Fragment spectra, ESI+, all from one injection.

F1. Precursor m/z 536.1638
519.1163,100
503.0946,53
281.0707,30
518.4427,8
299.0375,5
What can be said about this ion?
Reads as siloxane background ion. A better scan would help confirm this. Elutes at 1107 s.

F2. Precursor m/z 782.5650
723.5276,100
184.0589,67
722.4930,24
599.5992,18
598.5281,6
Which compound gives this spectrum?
Main product ions: 723.5276 C40H77NaO7P+, 598.5281 C34H74NNaO3P+, 184.0589 C6H11NNaO4+. Ion formula probably C42H82NNaO8P+. Elutes at 1129 s.

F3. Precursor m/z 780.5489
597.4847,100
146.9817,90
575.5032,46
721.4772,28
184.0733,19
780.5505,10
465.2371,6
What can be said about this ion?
C42H80NNaO8P+; most likely C42H80NO8P as [M+Na]+. No structure assigned. Elutes at 1132 s.

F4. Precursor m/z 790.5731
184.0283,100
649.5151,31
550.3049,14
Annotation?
Ion formula probably C46H81NO7P+. A better scan would help confirm this. Elutes at 1141 s.

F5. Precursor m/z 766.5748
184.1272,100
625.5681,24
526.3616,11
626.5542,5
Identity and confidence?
Ion formula probably C44H81NO7P+. A better scan would help confirm this. Much of the strong signal is not assigned to this ion. Elutes at 1162 s.

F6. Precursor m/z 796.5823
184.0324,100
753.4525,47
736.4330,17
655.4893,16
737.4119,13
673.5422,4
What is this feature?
Ion formula probably C45H83NO8P+. A better scan would help confirm this. Elutes at 1177 s.

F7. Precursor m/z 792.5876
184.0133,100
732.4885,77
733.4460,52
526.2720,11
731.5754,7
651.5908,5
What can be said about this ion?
Ion formula probably C46H83NO7P+. A better scan would help confirm this. Much of the strong signal is not assigned to this ion. Elutes at 1181 s.

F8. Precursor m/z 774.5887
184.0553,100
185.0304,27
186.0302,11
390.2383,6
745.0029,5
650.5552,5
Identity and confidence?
Ion formula probably C46H80NO8+. A better scan would help confirm this. Much of the strong signal is not assigned to this ion. Elutes at 1185 s.

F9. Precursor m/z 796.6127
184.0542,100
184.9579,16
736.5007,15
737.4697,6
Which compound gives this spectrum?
Ion formula probably C46H85NO7P+. The selected precursor is its M+2 isotope peak. Elutes at 1188 s.

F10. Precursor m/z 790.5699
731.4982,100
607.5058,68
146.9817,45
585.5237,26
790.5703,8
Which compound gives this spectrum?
Fragments: 731.4982 C41H73NaO7P+, 146.9817 C2H5NaO4P+. C44H82NNaO7P+; most likely C44H82NO7P as [M+Na]+. No structure assigned. Elutes at 1188 s.

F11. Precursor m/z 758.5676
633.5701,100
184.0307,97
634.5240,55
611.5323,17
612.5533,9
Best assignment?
C42H81NO8P+; most likely C42H80NO8P as [M+H]+. No structure assigned. Elutes at 1190 s.

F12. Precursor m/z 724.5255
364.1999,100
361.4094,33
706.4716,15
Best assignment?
A weak lead: PA O-38:6, C41H71O7P, [M+NH4]+. Elutes at 1196 s.

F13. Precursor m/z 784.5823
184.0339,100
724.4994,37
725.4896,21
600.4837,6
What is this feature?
Ion formula probably C44H83NO8P+. A better scan would help confirm this. Elutes at 1201 s.

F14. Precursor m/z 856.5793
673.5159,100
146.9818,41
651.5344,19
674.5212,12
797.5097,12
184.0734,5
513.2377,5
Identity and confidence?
A weak lead: PC 40:6, C48H84NO8P, [M+Na]+. Elutes at 1201 s.

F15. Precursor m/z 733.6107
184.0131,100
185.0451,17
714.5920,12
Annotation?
Ranked ion formulas (unconfirmed): C42H86O7P+ (93% of fragment height). Elutes at 1208 s.

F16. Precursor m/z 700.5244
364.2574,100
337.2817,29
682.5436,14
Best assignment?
Ion formula probably C39H75NO7P+. A better scan would help confirm this. Elutes at 1217 s.

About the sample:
Organism or sample type: Homo sapiens
Method: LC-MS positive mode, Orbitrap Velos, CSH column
Extract: modified Folch chloroform/methanol
Material: plasma
Title: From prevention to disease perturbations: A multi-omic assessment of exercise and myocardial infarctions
